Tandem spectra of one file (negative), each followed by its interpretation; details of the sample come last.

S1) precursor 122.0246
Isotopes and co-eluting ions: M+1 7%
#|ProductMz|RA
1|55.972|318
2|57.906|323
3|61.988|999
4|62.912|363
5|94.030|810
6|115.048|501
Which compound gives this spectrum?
Likely inorganic or metal-containing ion. (p = 0.65). RT = 3.6 min Energy setting: 35.

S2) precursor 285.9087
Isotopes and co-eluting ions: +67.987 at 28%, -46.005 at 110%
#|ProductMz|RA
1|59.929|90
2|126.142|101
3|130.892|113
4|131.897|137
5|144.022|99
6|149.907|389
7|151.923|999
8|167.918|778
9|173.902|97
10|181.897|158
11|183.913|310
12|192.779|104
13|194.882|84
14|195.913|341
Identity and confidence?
Likely inorganic or metal-containing ion. (p = 0.80). RT = 3.6 min Energy setting: 35.

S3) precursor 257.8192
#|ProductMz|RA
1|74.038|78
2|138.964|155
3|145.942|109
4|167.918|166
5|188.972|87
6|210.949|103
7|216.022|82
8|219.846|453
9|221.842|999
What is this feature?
Likely inorganic or metal-containing ion. (p = 0.80). RT = 3.6 min Energy setting: 35.

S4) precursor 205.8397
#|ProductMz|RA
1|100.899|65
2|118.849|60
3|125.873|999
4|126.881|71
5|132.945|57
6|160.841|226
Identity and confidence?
Likely inorganic or metal-containing ion. (p = 0.80). RT = 3.6 min Energy setting: 35.

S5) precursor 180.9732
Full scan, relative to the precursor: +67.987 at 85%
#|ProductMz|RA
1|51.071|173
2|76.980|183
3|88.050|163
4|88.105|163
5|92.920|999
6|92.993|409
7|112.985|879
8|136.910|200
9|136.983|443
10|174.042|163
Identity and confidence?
Losses from the precursor: CO2 to 136.983. Tentative composition C3HF3NaO4-. This ion alone may not settle the call. Much of the strong signal is not assigned to this ion. RT = 3.6 min Energy setting: 35.

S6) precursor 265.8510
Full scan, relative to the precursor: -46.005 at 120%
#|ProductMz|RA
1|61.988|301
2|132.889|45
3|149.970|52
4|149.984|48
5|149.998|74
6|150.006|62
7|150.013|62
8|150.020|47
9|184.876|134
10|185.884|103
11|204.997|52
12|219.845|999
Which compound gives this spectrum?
Likely inorganic or metal-containing ion. (p = 0.80). RT = 3.6 min Energy setting: 35.

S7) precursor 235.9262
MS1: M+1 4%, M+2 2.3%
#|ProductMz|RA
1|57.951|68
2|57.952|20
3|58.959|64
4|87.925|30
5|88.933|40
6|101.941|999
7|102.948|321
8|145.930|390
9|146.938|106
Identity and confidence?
Likely inorganic or metal-containing ion. (p = 0.80). RT = 3.7 min Energy setting: 35.

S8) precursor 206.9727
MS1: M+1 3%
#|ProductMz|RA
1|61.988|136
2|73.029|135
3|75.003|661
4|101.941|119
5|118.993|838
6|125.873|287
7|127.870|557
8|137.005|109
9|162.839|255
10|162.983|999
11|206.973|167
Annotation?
Likely inorganic or metal-containing ion. (p = 0.80). RT = 3.7 min Energy setting: 35.

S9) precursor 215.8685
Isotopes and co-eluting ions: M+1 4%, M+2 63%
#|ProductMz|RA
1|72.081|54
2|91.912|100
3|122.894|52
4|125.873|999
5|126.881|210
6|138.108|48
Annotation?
Likely inorganic or metal-containing ion. (p = 0.80). RT = 3.7 min Energy setting: 35.

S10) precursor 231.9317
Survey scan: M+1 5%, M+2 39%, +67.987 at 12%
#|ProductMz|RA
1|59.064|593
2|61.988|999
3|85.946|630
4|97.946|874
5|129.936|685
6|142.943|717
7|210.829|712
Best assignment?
Likely inorganic or metal-containing ion. (p = 0.65). RT = 3.7 min Energy setting: 35.

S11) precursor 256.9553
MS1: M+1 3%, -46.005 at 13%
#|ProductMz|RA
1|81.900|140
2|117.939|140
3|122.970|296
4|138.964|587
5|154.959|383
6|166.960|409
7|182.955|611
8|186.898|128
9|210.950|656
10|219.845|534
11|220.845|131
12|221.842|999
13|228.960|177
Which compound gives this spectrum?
Likely inorganic or metal-containing ion. (p = 0.80). RT = 3.7 min Energy setting: 35.

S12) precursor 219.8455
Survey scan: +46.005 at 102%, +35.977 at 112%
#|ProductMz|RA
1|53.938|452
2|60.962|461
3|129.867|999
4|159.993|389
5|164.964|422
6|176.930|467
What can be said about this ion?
Likely inorganic or metal-containing ion. (p = 0.65). RT = 3.7 min Energy setting: 35.

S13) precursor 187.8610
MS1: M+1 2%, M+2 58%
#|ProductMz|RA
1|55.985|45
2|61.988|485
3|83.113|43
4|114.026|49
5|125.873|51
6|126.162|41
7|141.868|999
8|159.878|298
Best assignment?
Likely inorganic or metal-containing ion. This scan alone may not settle the call. (p = 0.78). RT = 3.7 min Energy setting: 35.

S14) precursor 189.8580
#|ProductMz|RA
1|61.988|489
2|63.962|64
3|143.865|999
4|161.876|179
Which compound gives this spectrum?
Likely inorganic or metal-containing ion. This scan alone may not settle the call. (p = 0.78). RT = 3.7 min Energy setting: 35.

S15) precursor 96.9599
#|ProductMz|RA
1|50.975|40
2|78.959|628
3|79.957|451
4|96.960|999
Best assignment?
Likely inorganic or metal-containing ion. This scan alone may not settle the call. (p = 0.78). RT = 3.7 min Energy setting: 35.

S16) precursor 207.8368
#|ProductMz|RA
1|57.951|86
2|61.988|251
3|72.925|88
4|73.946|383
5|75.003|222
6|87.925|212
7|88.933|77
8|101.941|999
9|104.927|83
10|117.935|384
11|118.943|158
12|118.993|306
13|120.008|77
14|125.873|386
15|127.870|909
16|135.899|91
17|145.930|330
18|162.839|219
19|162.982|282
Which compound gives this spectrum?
Likely inorganic or metal-containing ion. (p = 0.80) The spectrum may be mixed. RT = 3.7 min Energy setting: 35.

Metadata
Organism: Vibrio cholerae
Mass spectrometer: Thermo Fusion Orbitrap
Material: bacterial cells
Method: rp neg
Genotype: wild type
Strain: N16961 background
Run details: sample source: Bacterial origin
Dataset: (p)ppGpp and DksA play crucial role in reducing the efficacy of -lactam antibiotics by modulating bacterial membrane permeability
